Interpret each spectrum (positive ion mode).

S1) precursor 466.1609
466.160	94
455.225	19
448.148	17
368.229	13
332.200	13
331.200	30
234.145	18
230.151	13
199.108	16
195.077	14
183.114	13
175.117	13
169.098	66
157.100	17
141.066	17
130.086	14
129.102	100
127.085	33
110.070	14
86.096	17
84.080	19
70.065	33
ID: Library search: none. No formula scored well. Small ions: 141.066 C6H9N2O2+, 130.086 C6H12NO2+, 129.102 C6H13N2O+, 86.096 C5H12N+, 70.065 C4H8N+. Often a marker: 86.096 (leucine or isoleucine immonium), 70.065 (proline immonium); isomers are possible. Eluted at 3.2 min.

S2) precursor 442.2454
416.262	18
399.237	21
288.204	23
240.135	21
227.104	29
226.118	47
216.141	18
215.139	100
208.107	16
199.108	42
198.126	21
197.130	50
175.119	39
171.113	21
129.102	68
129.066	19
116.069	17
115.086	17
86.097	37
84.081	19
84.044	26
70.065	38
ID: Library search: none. No formula scored well. Small ions: 171.113 C8H15N2O2+, 129.102 C6H13N2O+, 129.066 C5H9N2O2+, 84.081 C5H10N+, 84.044 C4H6NO+, 70.065 C4H8N+. Often a marker: 84.081 (lysine or pipecolate immonium), 84.044 (glutamate or glutamine fragment), 70.065 (proline immonium); isomers are possible. Eluted at 3.2 min.

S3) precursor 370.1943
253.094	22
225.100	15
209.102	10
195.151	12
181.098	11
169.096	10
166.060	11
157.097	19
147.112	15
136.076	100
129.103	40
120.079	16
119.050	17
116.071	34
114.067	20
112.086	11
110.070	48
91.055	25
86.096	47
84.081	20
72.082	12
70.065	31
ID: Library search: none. No formula scored well. Small ions: 136.076 C8H10NO+, 116.071 C5H10NO2+, 86.096 C5H12N+, 84.081 C5H10N+, 70.065 C4H8N+. Often a marker: 136.076 (tyrosine immonium), 84.081 (lysine or pipecolate immonium), 70.065 (proline immonium); isomers are possible. Eluted at 3.3 min.

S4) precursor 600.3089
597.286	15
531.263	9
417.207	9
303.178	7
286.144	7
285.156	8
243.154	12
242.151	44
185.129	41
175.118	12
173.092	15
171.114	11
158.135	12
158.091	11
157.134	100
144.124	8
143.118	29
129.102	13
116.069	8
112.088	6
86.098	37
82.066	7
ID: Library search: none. No formula scored well. Small ions: 173.092 C7H13N2O3+, 157.134 C8H17N2O+, 143.118 C7H15N2O+, 129.102 C6H13N2O+. Eluted at 3.3 min.

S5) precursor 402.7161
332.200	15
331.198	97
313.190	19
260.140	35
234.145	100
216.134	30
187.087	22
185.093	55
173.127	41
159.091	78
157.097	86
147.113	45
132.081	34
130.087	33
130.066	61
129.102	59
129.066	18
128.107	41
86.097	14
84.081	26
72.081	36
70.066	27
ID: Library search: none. No formula scored well. Small ions: 159.091 C10H11N2+, 147.113 C6H15N2O2+, 132.081 C9H10N+, 130.087 C6H12NO2+, 129.102 C6H13N2O+, 129.066 C5H9N2O2+, 128.107 C7H14NO+, 86.097 C5H12N+, 84.081 C5H10N+, 72.081 C4H10N+, 70.066 C4H8N+. Often a marker: 159.091 (tryptophan immonium), 84.081 (lysine or pipecolate immonium), 70.066 (proline immonium); isomers are possible. Eluted at 3.3 min.

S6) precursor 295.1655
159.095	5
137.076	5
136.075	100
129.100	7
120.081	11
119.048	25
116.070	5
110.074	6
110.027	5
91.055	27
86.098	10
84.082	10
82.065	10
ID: C15H23N2O4+; most likely C15H22N2O4 as [M+H]+. No structure assigned. Class: Carboxylic acids and derivatives. A better scan would help confirm this. (p = 0.76). Eluted at 3.3 min.
Structure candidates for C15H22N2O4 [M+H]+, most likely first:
NCCCCC(NC(Cc1ccccc1)C(=O)O)C(=O)O (0.06)
H-Tyr-Ile-OH, CCC(C)C(NC(=O)C(N)Cc1ccc(O)cc1)C(=O)O (0.04)
H-Leu-Tyr-OH, CC(C)CC(N)C(=O)NC(Cc1ccc(O)cc1)C(=O)O (0.03)
none of these (0.87)
Fragment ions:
m/z 82.065 C5H8N+
m/z 91.055 C7H7+
m/z 116.070 C5H10NO2+
m/z 119.048 C8H7O+
m/z 120.081 C8H10N+
m/z 136.075 C8H10NO+

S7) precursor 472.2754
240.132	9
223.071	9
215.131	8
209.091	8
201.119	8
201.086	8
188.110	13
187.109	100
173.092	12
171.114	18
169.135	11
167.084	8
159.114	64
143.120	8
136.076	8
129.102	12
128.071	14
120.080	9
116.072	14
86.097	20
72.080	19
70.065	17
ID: C21H38N5O7+; most likely C21H37N5O7 as [M+H]+. No structure assigned. Class: Polypeptides. A better scan would help confirm this. (p = 0.81). Eluted at 3.3 min.
Fragment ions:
m/z 70.065 C4H8N+
m/z 72.080 C4H10N+
m/z 86.097 C5H12N+
m/z 116.072 C5H10NO2+
m/z 128.071 C6H10NO2+
m/z 129.102 C6H13N2O+
m/z 136.076 C8H10NO+
m/z 159.114 C7H15N2O2+
m/z 173.092 C7H13N2O3+
m/z 187.109 C8H15N2O3+
m/z 223.071 C10H11N2O4+

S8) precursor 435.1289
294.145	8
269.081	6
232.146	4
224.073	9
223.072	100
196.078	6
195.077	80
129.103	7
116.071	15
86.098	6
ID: Ion formula C21H23O10+; adduct and structure open. A better scan would help confirm this. Some main peaks are unassigned, so the spectrum may be mixed. Eluted at 3.3 min.

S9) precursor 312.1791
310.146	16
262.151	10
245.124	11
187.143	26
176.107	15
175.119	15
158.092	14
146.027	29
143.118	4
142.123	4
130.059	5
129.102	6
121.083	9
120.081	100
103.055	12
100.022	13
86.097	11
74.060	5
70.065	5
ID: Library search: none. No formula scored well. Small ions: 129.102 C6H13N2O+, 120.081 C8H10N+, 103.055 C8H7+, 86.097 C5H12N+. Often a marker: 120.081 (phenylalanine immonium); isomers are possible. Eluted at 3.4 min.

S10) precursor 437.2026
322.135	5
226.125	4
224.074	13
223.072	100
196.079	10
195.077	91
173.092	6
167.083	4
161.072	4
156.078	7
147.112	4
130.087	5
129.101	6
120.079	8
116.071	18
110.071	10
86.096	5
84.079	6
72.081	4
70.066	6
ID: Ion formula probably C20H29N4O7+. (p = 0.58). Eluted at 3.4 min.
Fragment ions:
m/z 72.081 C4H10N+
m/z 86.096 C5H12N+
m/z 110.071 C5H8N3+
m/z 116.071 C5H10NO2+
m/z 129.101 C6H13N2O+
m/z 130.087 C6H12NO2+
m/z 156.078 C6H10N3O2+
m/z 161.072 C9H9N2O+
m/z 173.092 C7H13N2O3+
m/z 195.077 C9H11N2O3+
m/z 223.072 C10H11N2O4+

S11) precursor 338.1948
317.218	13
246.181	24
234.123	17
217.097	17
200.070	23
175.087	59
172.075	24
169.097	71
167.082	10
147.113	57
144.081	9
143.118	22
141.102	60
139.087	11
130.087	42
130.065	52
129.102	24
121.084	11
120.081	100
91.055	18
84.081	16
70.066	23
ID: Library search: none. No formula scored well. Small ions: 147.113 C6H15N2O2+, 144.081 C10H10N+, 143.118 C7H15N2O+, 141.102 C7H13N2O+, 139.087 C7H11N2O+, 130.087 C6H12NO2+, 130.065 C9H8N+, 129.102 C6H13N2O+, 120.081 C8H10N+, 84.081 C5H10N+, 70.066 C4H8N+. Often a marker: 130.065 (indole methylene), 120.081 (phenylalanine immonium), 84.081 (lysine or pipecolate immonium); isomers are possible. Eluted at 3.4 min.

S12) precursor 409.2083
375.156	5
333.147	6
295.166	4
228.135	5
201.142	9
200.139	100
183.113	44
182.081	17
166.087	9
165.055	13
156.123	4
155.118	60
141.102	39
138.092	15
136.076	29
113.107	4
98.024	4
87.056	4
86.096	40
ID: [M+H]+ of C19H28N4O6; a weak lead is Asn-Leu-Tyr, CC(C)CC(NC(=O)C(N)CC(N)=O)C(=O)NC(Cc1ccc(O)cc1)C(=O)O or something close to it. (p = 0.52). Eluted at 3.4 min.
Structure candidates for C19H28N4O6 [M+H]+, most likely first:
Asn-Leu-Tyr, CC(C)CC(NC(=O)C(N)CC(N)=O)C(=O)NC(Cc1ccc(O)cc1)C(=O)O (0.42)
Asn-Ile-Tyr, CCC(C)C(NC(=O)C(N)CC(N)=O)C(=O)NC(Cc1ccc(O)cc1)C(=O)O (0.10)
none of these (0.48)
Fragment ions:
m/z 86.096 C5H12N+
m/z 87.056 C3H7N2O+
m/z 98.024 C4H4NO2+
m/z 113.107 C6H13N2+
m/z 136.076 C8H10NO+
m/z 138.092 C8H12NO+
m/z 141.102 C7H13N2O+
m/z 155.118 C8H15N2O+
m/z 165.055 C9H9O3+
m/z 166.087 C9H12NO2+
m/z 182.081 C9H12NO3+
m/z 183.113 C9H15N2O2+
m/z 200.139 C9H18N3O2+
m/z 228.135 C10H18N3O3+
m/z 295.166 C15H23N2O4+

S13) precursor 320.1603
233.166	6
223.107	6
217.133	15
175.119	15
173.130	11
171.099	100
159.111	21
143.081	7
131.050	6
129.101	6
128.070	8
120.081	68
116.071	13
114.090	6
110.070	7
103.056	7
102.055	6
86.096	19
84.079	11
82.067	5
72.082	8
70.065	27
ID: Ion formula C16H22N3O4+; adduct and structure open. Eluted at 3.4 min.

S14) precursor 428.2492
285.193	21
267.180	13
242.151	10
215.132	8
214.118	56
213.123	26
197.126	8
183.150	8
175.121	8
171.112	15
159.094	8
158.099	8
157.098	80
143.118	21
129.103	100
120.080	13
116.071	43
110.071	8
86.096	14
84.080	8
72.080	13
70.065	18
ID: [M+H]+ of C19H33N5O6; a weak lead is CC(C)C(NC(=O)CN)C(=O)NCC(=O)NC(C(=O)N1CCCC1C(=O)O)C(C)C or something close to it. Class: Polypeptides. (p = 0.56). Eluted at 3.4 min.
Structure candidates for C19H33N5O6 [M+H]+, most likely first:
CC(C)C(NC(=O)CN)C(=O)NCC(=O)NC(C(=O)N1CCCC1C(=O)O)C(C)C (0.56)
none of these (0.44)
Fragment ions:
m/z 70.065 C4H8N+
m/z 72.080 C4H10N+
m/z 84.080 C5H10N+
m/z 86.096 C5H12N+
m/z 110.071 C5H8N3+
m/z 116.071 C5H10NO2+
m/z 120.080 C8H10N+
m/z 129.103 C6H13N2O+
m/z 143.118 C7H15N2O+
m/z 157.098 C7H13N2O2+
m/z 183.150 C10H19N2O+
m/z 214.118 C9H16N3O3+
m/z 242.151 C11H20N3O3+
m/z 267.180 C12H27O6+
m/z 285.193 C13H25N4O3+

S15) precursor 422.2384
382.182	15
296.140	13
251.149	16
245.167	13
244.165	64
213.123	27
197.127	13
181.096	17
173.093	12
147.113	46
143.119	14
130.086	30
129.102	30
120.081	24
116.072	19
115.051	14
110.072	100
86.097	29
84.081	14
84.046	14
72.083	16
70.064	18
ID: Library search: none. No formula scored well. Small ions: 147.113 C6H15N2O2+, 129.102 C6H13N2O+, 120.081 C8H10N+, 110.072 C5H8N3+, 86.097 C5H12N+, 84.081 C5H10N+. Often a marker: 120.081 (phenylalanine immonium), 110.072 (histidine immonium), 86.097 (leucine or isoleucine immonium); isomers are possible. Eluted at 3.5 min.

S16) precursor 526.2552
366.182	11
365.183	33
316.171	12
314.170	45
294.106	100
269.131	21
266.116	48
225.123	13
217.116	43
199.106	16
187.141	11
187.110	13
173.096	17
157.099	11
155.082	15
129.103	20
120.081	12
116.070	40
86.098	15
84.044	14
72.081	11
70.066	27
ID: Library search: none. No formula scored well. Small ions: 155.082 C7H11N2O2+, 129.103 C6H13N2O+, 120.081 C8H10N+, 116.070 C5H10NO2+, 84.044 C4H6NO+, 72.081 C4H10N+, 70.066 C4H8N+. Often a marker: 70.066 (proline immonium); isomers are possible. Eluted at 3.5 min.

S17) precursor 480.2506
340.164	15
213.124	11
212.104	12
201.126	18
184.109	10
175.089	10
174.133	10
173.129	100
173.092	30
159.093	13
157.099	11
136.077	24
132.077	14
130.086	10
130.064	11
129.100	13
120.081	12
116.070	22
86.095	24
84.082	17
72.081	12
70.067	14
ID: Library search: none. No formula scored well. Small ions: 173.129 C8H17N2O2+, 173.092 C7H13N2O3+, 120.081 C8H10N+, 116.070 C5H10NO2+, 72.081 C4H10N+. Eluted at 3.5 min.

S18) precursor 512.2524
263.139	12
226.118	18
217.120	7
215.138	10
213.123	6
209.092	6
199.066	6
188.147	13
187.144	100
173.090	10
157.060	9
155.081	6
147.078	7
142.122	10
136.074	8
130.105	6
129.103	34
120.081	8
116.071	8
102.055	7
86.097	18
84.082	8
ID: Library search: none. No formula scored well. Small ions: 157.060 C6H9N2O3+, 129.103 C6H13N2O+, 120.081 C8H10N+, 116.071 C5H10NO2+, 102.055 C4H8NO2+. Eluted at 3.5 min.

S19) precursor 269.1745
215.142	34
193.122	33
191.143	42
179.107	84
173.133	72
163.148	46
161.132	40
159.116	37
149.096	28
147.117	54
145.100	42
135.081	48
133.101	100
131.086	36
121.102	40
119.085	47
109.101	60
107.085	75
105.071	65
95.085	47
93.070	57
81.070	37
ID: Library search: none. No formula scored well. Precursor loses 3 H2O to 215.142. Small ions: 163.148 C12H19+, 161.132 C12H17+, 149.096 C10H13O+, 147.117 C11H15+, 135.081 C9H11O+, 133.101 C10H13+, 119.085 C9H11+, 109.101 C8H13+, 107.085 C8H11+, 93.070 C7H9+, 81.070 C6H9+. Eluted at 3.5 min.

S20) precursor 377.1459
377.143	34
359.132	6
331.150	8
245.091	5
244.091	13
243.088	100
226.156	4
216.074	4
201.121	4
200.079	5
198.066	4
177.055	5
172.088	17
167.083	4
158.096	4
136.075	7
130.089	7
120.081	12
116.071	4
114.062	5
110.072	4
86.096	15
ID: [M+H]+ of C17H20N4O6; best candidate, uncertain: Riboflavin, Cc1cc2nc3c(=O)[nH]c(=O)nc-3n(CC(O)C(O)C(O)CO)c2cc1C. Class: Pteridines and derivatives. (p = 0.58). Eluted at 3.5 min.
Structure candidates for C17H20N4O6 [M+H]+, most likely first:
Riboflavin, Cc1cc2nc3c(=O)[nH]c(=O)nc-3n(CC(O)C(O)C(O)CO)c2cc1C (0.58)
Cc1ccc2c(nc3c(=O)[nH]c(=O)nc-3n2CC(O)C(O)C(O)CO)c1C (0.08)
none of these (0.34)
Fragment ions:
m/z 86.096 C5H12N+
m/z 110.072 C5H8N3+
m/z 116.071 C5H10NO2+
m/z 120.081 C8H10N+
m/z 158.096 C11H12N+
m/z 172.088 C10H10N3+
m/z 177.055 C10H9O3+
m/z 198.066 C11H8N3O+
m/z 243.088 C12H11N4O2+
m/z 377.143 C17H21N4O6+ (precursor)

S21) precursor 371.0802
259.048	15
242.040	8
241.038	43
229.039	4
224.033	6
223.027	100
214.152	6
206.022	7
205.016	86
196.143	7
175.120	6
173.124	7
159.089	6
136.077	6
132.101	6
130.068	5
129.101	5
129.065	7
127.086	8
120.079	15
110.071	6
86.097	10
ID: Ion formula probably C19H16ClN2O4+. A better scan would help confirm this. (p = 0.69). Eluted at 3.6 min.
Fragment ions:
m/z 136.077 C8H10NO+
m/z 205.016 C10H6ClN2O+
m/z 223.027 C10H8ClN2O2+
m/z 241.038 C10H10ClN2O3+

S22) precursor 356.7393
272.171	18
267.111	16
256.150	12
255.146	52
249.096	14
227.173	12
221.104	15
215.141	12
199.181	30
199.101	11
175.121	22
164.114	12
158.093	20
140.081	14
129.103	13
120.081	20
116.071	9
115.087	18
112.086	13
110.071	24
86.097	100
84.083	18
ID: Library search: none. No formula scored well. Small ions: 129.103 C6H13N2O+, 120.081 C8H10N+, 116.071 C5H10NO2+, 115.087 C5H11N2O+, 110.071 C5H8N3+, 86.097 C5H12N+. Often a marker: 120.081 (phenylalanine immonium), 110.071 (histidine immonium), 86.097 (leucine or isoleucine immonium); isomers are possible. Eluted at 3.6 min.

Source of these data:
Source: Acinonyx jubatus
Mass spectrometer: maXis
Study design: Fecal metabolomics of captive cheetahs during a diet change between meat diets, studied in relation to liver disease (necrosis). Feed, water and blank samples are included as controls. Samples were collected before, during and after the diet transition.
Sample: treatment: original diet (Special Beef); material: feces; health: healthy; method: C18 positive ESI maXis
Study: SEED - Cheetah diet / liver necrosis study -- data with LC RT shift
